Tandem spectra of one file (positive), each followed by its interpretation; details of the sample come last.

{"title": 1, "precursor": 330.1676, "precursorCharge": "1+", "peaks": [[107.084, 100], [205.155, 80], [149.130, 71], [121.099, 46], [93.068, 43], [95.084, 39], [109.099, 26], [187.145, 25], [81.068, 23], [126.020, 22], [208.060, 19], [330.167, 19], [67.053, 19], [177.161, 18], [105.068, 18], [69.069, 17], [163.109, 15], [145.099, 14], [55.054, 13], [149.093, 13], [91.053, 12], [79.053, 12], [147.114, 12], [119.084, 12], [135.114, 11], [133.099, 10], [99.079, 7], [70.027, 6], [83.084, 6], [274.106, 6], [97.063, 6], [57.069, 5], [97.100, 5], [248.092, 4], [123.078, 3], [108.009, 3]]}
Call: Fragments with one fitting formula: 57.069 C4H9+, 55.054 C4H7+. Eluted at 4.8 min.

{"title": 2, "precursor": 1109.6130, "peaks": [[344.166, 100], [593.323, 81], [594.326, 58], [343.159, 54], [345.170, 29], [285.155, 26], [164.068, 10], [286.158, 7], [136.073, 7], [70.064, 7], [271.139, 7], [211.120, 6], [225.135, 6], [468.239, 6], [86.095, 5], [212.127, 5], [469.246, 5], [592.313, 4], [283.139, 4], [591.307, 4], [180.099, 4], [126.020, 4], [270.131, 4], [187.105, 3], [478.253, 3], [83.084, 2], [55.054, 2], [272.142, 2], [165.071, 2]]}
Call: Best ion formula, uncertain: C50H90N10NaO12S2+. Another ion of the same compound would help confirm this. Eluted at 4.8 min.
Annotated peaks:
  136.073 C6H11NNaO+

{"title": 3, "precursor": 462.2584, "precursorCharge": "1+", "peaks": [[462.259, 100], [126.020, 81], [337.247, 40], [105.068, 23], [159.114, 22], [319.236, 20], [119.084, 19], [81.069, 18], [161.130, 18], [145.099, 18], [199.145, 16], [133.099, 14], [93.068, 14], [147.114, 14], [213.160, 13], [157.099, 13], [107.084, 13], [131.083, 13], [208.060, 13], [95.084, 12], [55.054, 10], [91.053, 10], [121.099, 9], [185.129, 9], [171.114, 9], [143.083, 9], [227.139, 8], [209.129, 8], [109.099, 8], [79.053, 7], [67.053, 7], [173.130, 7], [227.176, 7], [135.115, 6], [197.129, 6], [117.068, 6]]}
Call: Fragments with one fitting formula: 55.054 C4H7+. Candidate ion formulas, none certain: C20H42NNaO7P+, score 0.39. Eluted at 4.9 min.

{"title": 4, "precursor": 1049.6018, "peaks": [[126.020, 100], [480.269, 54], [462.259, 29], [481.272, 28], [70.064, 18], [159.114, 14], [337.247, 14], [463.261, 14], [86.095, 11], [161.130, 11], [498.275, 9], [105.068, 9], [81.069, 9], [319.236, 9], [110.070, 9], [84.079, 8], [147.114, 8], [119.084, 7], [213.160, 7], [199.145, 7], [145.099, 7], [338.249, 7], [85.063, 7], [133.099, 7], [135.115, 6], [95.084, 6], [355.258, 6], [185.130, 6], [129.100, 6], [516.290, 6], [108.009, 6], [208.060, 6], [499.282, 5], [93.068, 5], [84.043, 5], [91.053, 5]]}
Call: The ion is C52H93N2O15S2+. Another ion of the same compound would help confirm this. Eluted at 4.9 min.

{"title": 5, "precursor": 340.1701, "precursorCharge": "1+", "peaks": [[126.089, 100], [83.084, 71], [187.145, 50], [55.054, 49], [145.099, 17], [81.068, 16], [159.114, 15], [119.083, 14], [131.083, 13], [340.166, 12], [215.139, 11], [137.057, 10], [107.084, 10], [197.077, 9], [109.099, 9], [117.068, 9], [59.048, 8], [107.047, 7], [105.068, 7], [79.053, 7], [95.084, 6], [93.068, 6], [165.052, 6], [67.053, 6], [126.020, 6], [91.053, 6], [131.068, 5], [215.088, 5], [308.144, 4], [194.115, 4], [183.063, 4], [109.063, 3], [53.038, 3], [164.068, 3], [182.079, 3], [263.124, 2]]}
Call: Fragments with one fitting formula: 59.048 C3H7O+, 55.054 C4H7+. Eluted at 4.9 min.

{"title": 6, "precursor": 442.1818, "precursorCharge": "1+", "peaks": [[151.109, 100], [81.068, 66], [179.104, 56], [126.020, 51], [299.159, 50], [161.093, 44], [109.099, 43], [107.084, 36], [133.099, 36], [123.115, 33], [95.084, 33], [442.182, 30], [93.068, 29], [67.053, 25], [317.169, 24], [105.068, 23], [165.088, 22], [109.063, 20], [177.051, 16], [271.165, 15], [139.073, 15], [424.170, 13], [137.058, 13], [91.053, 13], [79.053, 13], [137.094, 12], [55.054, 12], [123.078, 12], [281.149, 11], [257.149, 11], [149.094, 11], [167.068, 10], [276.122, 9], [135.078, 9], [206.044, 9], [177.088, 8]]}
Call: Neutral losses: H2O to 424.170. Fragments with one fitting formula: 55.054 C4H7+. Eluted at 5.0 min.

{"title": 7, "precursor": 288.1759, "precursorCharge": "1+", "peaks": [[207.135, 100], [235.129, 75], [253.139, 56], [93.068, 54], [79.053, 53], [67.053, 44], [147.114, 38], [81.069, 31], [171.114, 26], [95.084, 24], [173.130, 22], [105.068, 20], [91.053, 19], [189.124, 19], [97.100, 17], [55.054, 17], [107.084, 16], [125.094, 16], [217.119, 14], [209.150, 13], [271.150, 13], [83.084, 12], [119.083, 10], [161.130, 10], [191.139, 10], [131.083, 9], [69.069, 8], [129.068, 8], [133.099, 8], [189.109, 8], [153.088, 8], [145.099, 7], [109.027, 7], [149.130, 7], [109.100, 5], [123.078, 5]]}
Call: Neutral losses: NH3 to 271.150, H2O + NH3 to 253.139. Fragments with one fitting formula: 55.054 C4H7+. Eluted at 5.0 min.

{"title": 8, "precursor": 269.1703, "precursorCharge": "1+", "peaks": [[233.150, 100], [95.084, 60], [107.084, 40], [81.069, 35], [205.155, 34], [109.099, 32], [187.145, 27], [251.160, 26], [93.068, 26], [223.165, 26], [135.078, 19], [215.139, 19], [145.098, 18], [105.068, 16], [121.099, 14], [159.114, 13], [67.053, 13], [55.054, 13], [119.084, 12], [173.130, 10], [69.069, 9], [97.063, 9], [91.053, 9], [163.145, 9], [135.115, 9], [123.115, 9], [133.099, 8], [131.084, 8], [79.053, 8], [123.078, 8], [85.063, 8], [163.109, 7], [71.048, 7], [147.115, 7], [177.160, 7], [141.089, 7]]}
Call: Neutral losses: H2O to 251.160, 2 H2O to 233.150, CH2O2 to 223.165, 3 H2O to 215.139. Fragments with one fitting formula: 55.054 C4H7+. Eluted at 5.0 min.

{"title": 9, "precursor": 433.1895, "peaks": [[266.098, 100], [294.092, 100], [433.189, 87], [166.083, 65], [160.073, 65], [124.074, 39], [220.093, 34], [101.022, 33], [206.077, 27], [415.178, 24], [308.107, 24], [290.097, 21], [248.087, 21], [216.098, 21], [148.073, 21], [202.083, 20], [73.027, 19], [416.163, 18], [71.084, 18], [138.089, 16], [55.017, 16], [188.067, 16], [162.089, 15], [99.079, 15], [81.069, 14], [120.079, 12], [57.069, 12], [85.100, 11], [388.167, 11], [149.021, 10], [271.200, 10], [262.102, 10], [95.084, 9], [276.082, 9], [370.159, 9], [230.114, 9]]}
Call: Neutral losses: NH3 to 416.163, H2O to 415.178, CH3NO to 388.167. Fragments with one fitting formula: 57.069 C4H9+, 55.017 C3H3O+. Eluted at 5.1 min.

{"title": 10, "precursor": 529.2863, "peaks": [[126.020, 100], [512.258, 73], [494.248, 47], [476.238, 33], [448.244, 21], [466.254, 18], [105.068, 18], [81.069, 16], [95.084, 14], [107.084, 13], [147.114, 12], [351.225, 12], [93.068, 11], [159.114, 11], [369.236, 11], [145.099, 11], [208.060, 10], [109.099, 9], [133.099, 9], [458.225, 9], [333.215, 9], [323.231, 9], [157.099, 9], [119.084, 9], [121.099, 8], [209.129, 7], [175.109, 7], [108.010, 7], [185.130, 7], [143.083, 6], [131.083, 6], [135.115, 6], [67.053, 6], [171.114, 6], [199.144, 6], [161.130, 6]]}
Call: Neutral losses: NH3 to 512.258, H2O + NH3 to 494.248. Eluted at 5.1 min.

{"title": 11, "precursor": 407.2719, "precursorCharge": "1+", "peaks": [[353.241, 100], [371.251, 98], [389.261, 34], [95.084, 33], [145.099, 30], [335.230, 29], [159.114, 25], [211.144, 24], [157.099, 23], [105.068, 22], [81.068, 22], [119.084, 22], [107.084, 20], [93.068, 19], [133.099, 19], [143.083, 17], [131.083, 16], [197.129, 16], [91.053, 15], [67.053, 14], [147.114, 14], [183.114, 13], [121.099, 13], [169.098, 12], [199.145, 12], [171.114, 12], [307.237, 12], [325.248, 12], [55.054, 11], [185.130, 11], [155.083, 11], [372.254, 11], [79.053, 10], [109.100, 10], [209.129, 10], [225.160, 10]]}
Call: Neutral losses: H2O to 389.261, 2 H2O to 371.251, 3 H2O to 353.241. Fragments with one fitting formula: 55.054 C4H7+. Eluted at 5.1 min.

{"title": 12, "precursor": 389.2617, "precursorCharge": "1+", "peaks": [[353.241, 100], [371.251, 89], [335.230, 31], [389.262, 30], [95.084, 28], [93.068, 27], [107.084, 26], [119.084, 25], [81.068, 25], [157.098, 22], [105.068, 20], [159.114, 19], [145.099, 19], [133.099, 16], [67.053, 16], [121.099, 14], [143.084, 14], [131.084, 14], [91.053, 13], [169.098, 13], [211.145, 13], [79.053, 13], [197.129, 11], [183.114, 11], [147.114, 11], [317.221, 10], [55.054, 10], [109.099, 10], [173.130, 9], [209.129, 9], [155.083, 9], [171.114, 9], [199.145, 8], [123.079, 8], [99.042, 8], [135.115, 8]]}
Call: Neutral losses: H2O to 371.251, 2 H2O to 353.241, 3 H2O to 335.230. Fragments with one fitting formula: 55.054 C4H7+. Eluted at 5.1 min.

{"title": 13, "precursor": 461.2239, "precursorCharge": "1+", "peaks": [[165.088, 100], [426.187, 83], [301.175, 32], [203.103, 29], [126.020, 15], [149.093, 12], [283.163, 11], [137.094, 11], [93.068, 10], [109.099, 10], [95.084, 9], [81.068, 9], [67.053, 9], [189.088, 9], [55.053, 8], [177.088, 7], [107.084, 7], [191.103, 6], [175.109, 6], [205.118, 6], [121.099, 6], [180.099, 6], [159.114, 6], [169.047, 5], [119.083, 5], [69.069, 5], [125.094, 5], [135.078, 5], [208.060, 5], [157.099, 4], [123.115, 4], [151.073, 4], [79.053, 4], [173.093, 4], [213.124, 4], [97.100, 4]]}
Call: Neutral losses: H2O + NH3 to 426.187. Fragments with one fitting formula: 55.053 C4H7+. Eluted at 5.2 min.

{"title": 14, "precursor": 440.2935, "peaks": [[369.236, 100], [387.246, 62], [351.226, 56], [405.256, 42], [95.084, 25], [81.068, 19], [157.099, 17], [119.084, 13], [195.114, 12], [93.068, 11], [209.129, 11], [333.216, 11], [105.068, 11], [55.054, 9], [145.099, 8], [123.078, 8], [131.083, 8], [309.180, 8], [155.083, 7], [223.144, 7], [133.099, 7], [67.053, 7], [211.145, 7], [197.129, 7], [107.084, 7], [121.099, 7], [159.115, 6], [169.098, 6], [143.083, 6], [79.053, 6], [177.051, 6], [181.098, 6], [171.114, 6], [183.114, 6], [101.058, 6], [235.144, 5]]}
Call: Neutral losses: H2O + NH3 to 405.256. Fragments with one fitting formula: 55.054 C4H7+. Eluted at 5.2 min.

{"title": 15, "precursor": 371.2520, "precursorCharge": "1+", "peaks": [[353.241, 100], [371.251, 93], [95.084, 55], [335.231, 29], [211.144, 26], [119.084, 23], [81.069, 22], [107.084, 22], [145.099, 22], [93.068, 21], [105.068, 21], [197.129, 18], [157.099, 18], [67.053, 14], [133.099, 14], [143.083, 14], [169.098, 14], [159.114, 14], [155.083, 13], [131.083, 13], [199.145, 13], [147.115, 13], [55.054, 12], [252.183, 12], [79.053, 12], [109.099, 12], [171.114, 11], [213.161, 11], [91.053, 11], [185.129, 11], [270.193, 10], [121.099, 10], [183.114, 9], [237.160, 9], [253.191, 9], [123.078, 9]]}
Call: Neutral losses: H2O to 353.241, 2 H2O to 335.231. Fragments with one fitting formula: 55.054 C4H7+. Eluted at 5.2 min.

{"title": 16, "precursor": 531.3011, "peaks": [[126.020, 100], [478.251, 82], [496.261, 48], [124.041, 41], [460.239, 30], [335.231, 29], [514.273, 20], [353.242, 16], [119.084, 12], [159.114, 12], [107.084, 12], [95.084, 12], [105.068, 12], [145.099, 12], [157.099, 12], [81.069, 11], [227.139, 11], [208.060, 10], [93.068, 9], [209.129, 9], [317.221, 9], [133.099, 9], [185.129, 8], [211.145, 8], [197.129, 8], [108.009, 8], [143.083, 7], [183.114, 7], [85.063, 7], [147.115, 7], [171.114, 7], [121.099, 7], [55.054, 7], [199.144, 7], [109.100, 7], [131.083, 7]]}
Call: Neutral losses: NH3 to 514.273. Fragments with one fitting formula: 55.054 C4H7+. Eluted at 5.3 min.

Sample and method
Sample origin: Mus musculus
Instrument: Q Exactive
Project: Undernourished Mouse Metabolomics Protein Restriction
